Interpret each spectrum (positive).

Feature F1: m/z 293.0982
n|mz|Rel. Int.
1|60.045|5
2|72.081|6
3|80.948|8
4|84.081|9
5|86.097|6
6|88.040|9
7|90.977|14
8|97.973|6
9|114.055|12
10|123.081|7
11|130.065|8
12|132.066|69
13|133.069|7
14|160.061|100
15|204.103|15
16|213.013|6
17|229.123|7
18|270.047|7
Tentatively EDTA, O=C(O)CN(CCN(CC(=O)O)CC(=O)O)CC(=O)O or a related isomer (C10H16N2O8, [M+H]+). (p = 0.52). Eluted at 1.0 min.
Peaks: 60.045 C2H6NO+; 72.081 C4H10N+; 84.081 C5H10N+; 86.097 C5H12N+; 88.040 C3H6NO2+; 114.055 C5H8NO2+ (loss of C5H9NO6); 123.081 C8H11O+ (loss of C2H6N2O7); 130.065 C9H8N+ (loss of CH9NO8); 132.066 C5H10NO3+ (loss of C5H7NO5); 160.061 C6H10NO4+ (loss of C4H7NO4)
Chance of each structure for C10H16N2O8 [M+H]+: EDTA, O=C(O)CN(CCN(CC(=O)O)CC(=O)O)CC(=O)O (0.34); C=COON(CCN(CC(=O)O)CC(=O)O)OOC=C (0.05); O=CC(O)N(CCN(CC(=O)O)CC(=O)O)CC(=O)O (0.04); CC(=O)ON(CCN(CC(=O)O)CC(=O)O)CC(=O)O (0.03); something else (0.54)

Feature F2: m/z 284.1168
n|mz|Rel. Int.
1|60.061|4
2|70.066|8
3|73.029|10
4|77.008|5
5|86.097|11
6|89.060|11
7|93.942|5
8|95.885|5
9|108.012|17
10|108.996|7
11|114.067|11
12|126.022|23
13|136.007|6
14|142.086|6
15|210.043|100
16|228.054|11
Losses from the precursor: C4H8 to 228.054. Low-mass fragments fit 114.067 C4H8N3O+, 89.060 C4H9O2+, 86.097 C5H12N+, 73.029 C3H5O2+, 70.066 C4H8N+. Tentative formulas, best first: C10H22NO6S+, score 0.29. Eluted at 2.4 min.

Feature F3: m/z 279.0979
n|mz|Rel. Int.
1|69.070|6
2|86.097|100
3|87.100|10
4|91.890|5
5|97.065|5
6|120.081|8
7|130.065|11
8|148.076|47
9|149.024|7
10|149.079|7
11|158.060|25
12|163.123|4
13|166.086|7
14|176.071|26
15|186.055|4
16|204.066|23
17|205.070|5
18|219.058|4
Best ion formula, uncertain: C13H15N2O5+. (p = 0.80). Eluted at 2.5 min.
Peaks: 69.070 C5H9+; 97.065 C6H9O+ (loss of C7H6N2O4); 120.081 C8H10N+ (loss of C5H5NO5); 130.065 C9H8N+ (loss of C4H7NO5); 148.076 C9H10NO+ (loss of C4H5NO4); 149.024 C8H5O3+ (loss of C5H10N2O2); 158.060 C10H8NO+ (loss of C3H7NO4); 163.123 C10H15N2+ (loss of C3O5); 166.086 C9H12NO2+ (loss of C4H3NO3); 176.071 C10H10NO2+ (loss of C3H5NO3); 186.055 C11H8NO2+ (loss of C2H7NO3); 204.066 C11H10NO3+ (loss of C2H5NO2)

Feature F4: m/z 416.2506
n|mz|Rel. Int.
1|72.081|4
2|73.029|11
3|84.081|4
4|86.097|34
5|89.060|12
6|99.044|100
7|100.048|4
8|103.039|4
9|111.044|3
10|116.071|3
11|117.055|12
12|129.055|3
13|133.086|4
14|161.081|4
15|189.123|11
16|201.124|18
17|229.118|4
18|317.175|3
Low-mass fragments fit 117.055 C5H9O3+, 99.044 C5H7O2+, 89.060 C4H9O2+, 86.097 C5H12N+, 73.029 C3H5O2+. Often a marker: 86.097 (leucine or isoleucine immonium); isomers are possible. Eluted at 2.5 min.

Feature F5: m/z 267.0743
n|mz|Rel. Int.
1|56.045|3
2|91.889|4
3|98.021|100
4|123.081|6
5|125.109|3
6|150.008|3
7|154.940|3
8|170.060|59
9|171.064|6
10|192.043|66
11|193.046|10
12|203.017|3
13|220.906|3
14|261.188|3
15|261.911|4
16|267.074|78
Likely formula C13H12N2O3 ([M+Na]+, ion C13H12N2NaO3+). A better scan would help confirm this. (p = 0.93). Eluted at 3.0 min.
Peaks: 98.021 C2H5NNaO2+ (loss of C11H7NO); 170.060 C11H8NO+ (loss of C2H4NNaO2); 192.043 C11H7NNaO+ (loss of C2H5NO2); 267.074 C13H12N2NaO3+ precursor
Chance of each structure for C13H12N2O3 [M+Na]+: 2-[3-(1H-indol-2-yl)prop-2-enoylamino]acetic acid, O=C(O)CNC(=O)C=Cc1cc2ccccc2[nH]1 (0.13); Indolyl-3-acryloylglycine, O=C(O)CNC(=O)C=Cc1c[nH]c2ccccc12 (0.13); something else (0.74)

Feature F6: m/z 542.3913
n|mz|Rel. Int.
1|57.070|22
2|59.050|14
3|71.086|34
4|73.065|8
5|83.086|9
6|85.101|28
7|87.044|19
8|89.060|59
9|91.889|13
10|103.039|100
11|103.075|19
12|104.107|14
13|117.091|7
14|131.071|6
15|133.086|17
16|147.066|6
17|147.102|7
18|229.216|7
Tentatively CCCCCCCCCCOCCOCCOCCOCCOCCOCCOCCOCC(=O)O or a related isomer (C26H52O10, [M+NH4]+). Class: Carboxylic acids and derivatives. (p = 0.66). Eluted at 5.4 min.
Peaks: 57.070 C4H9+; 59.050 C3H7O+; 71.086 C5H11+; 73.065 C4H9O+; 83.086 C6H11+; 85.101 C6H13+; 87.044 C4H7O2+; 89.060 C4H9O2+; 103.039 C4H7O3+; 103.075 C5H11O2+; 117.091 C6H13O2+; 131.071 C6H11O3+; 133.086 C6H13O3+; 147.066 C6H11O4+; 147.102 C7H15O3+; 229.216 C14H29O2+
Chance of each structure for C26H52O10 [M+NH4]+: CCCCCCCCCCOCCOCCOCCOCCOCCOCCOCCOCC(=O)O (0.66); something else (0.34)

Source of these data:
Sample origin: Mus musculus
Mass spectrometer: Q Exactive
Material: feces
Treatment: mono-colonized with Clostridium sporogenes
Title: Mono-Colonized GF Reporter Mice
MassIVE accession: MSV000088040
